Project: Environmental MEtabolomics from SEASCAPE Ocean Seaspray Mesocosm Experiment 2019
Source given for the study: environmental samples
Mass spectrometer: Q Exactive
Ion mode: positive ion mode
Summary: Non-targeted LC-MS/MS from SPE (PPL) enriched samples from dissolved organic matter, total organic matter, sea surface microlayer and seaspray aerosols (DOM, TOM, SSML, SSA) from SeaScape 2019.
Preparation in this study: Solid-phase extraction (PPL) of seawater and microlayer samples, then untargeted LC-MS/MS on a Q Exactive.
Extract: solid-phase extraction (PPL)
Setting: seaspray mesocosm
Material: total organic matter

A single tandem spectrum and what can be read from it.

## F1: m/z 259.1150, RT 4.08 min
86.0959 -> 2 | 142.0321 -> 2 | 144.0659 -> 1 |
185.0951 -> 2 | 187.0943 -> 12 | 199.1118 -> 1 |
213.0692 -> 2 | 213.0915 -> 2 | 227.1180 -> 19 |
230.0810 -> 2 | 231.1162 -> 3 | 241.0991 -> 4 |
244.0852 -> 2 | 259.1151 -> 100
Fragments with one fitting formula: 86.0959 C5H12N+.
